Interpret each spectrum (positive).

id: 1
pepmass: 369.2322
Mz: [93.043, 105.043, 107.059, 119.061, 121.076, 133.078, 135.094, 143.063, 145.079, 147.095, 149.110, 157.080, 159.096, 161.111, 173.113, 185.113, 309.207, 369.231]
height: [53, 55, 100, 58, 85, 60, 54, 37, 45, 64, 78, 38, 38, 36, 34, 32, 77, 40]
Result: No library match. No confident formula. Low-mass fragments fit 121.076 C7H9N2+, 119.061 C7H7N2+. RT 6.7 min.

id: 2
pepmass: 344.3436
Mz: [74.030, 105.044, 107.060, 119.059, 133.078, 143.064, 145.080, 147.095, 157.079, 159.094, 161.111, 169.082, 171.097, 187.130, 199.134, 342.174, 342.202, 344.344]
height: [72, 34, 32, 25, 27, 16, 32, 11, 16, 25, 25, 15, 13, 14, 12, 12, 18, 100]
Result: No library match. No confident formula. Low-mass fragments fit 107.060 C6H7N2+. RT 6.8 min.

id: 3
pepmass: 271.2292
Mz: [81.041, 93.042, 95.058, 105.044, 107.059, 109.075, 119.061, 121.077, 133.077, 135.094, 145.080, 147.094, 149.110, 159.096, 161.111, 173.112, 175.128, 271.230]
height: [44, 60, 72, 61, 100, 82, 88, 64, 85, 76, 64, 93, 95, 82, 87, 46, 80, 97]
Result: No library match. No confident formula. RT 6.8 min.

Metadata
Organism: Sarcophyton glaucum
Acquired on: maXis
Method: C18 reverse phase, ESI positive, maXis
Genotype: clade F
Extract: dichloromethane-methanol (1:1)
Latitude and longitude as deposited: 7.70 N, 134.56 E
Material: soft coral tissue, dried
Project: Sarcophyton coral samples from Palau
Accession: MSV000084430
